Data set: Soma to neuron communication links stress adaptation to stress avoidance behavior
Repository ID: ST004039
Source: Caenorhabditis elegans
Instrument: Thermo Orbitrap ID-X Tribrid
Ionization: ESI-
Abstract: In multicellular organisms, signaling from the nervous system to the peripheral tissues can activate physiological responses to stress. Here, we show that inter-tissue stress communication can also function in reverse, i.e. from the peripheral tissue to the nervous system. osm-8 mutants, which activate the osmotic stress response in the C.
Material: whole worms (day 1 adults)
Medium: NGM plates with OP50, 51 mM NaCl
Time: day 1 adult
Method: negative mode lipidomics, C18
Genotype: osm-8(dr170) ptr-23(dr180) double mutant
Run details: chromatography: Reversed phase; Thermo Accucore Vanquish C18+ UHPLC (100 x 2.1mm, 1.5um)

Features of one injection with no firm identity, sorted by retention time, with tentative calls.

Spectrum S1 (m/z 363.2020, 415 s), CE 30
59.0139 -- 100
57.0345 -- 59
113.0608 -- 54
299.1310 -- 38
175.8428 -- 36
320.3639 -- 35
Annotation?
Ion formula probably C17H31O8-. (p = 0.83) The spectrum may be mixed.
Annotated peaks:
  57.0345 = C3H5O-
  59.0139 = C2H3O2-
  113.0608 = C6H9O2-

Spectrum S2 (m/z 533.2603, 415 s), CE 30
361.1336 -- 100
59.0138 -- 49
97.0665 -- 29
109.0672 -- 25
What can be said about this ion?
Ion formula probably C25H41O12-. Another ion of the same compound would help confirm this. The spectrum may be mixed.

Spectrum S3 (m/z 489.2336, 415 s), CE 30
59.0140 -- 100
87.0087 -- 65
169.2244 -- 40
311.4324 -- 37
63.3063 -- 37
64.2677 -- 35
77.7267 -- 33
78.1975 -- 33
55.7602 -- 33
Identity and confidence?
Ion formula probably C23H37O11-. Another ion of the same compound would help confirm this. Much of the strong signal is not assigned to this ion. The spectrum may be mixed.

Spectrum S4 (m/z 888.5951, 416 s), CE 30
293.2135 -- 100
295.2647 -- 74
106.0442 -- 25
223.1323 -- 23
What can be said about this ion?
A weak lead: PC 38:3;O2, C46H86NO10P, [M+HCOO]-. (p = 0.67).
Annotated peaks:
  295.2647 = C19H35O2-

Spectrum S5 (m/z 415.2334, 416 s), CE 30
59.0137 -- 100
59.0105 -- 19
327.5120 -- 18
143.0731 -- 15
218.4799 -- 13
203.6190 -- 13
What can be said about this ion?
Ion formula probably C21H35O8-. (p = 0.72) The spectrum may be mixed.
Annotated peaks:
  59.0137 = C2H3O2-

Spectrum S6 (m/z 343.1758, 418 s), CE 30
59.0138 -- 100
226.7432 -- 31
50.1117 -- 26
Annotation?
The ion is C17H27O7-. This scan alone may not settle the call. (p = 0.96) The spectrum may be mixed.
Annotated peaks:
  59.0138 = C2H3O2-

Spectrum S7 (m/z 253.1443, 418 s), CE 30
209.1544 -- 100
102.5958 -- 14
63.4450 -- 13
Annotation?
Likely formula C14H22O4 ([M-H]-, ion C14H21O4-). This scan alone may not settle the call. (p = 0.76) The spectrum may be mixed.
Annotated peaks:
  209.1544 = C13H21O2-
Candidates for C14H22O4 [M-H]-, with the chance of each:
  C=C1C(=O)OC(CCCCCCCC)C1C(=O)O, p=0.23
  4-methyl-2-octyl-5-oxo-2H-furan-3-carboxylic acid, CCCCCCCCC1OC(=O)C(C)=C1C(=O)O, p=0.03
  something else, p=0.74

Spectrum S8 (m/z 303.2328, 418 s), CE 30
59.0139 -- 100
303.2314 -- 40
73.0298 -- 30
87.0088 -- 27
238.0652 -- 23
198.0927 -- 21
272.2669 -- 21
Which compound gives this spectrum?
Ion formula probably C20H31O2-. Possibly formed in the source. (p = 0.68) The spectrum may be mixed.
Annotated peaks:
  59.0139 = C2H3O2-
  73.0298 = C3H5O2-
  303.2314 = C20H31O2- (precursor)
